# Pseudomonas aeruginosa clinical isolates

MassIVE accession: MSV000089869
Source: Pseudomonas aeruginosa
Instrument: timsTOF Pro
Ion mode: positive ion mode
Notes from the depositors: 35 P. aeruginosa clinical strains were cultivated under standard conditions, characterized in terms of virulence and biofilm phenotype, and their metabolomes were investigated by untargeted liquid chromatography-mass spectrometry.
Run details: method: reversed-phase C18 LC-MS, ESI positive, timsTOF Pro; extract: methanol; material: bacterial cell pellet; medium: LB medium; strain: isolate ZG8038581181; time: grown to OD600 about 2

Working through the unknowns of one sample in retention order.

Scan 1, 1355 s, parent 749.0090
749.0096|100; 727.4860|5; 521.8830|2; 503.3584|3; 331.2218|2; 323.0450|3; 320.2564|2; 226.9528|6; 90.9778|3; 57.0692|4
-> Unassigned.

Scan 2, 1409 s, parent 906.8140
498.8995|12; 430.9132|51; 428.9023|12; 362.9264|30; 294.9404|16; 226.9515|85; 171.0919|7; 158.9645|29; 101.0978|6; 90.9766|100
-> Small ions: 171.0919 C11H11N2+.

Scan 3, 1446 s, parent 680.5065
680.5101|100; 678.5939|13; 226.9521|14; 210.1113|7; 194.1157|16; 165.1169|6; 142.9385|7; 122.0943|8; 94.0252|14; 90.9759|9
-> No annotation.

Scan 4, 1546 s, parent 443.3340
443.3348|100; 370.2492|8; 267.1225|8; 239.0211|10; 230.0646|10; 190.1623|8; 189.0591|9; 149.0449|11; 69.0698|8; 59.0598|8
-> Small ions: 69.0698 C5H9+, 59.0598 C2H7N2+.

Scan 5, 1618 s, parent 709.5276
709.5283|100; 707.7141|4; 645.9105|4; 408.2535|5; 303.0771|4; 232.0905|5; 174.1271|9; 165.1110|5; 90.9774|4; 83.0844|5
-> Small ions: 174.1271 C12H16N+.

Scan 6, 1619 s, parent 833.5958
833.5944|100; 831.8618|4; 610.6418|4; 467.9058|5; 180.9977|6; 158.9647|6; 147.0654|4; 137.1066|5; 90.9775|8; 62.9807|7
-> Small ions: 147.0654 C6H11O4+.

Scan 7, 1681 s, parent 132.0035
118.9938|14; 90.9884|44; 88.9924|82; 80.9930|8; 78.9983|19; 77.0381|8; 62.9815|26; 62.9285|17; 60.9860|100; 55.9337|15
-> Not annotated.

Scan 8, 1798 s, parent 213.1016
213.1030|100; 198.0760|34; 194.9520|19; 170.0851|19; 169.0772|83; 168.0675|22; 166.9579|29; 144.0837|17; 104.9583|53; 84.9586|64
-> The ion is C13H13N2O+. This scan alone may not settle the call. Much of the strong signal is not assigned to this ion.

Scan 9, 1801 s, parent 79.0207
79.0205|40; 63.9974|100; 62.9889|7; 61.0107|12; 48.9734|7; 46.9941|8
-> [M+H]+ of C2H6OS, probably Dimethyl sulfoxide, C[S+](C)[O-]. Confidence 0.78.
Ranked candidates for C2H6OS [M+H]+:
Dimethyl sulfoxide, C[S+](C)[O-] 78%
none of these 22%
Peak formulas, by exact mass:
79.0205 = C2H7OS+ (precursor)
61.0107 = C2H5S+
48.9734 = HOS+
46.9941 = CH3S+

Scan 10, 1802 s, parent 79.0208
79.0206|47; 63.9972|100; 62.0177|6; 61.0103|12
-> [M+H]+ of C2H6OS, probably Dimethyl sulfoxide, C[S+](C)[O-]. Confidence 0.78.
Ranked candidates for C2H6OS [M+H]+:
Dimethyl sulfoxide, C[S+](C)[O-] 78%
none of these 22%
Peak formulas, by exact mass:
79.0206 = C2H7OS+ (precursor)
61.0103 = C2H5S+
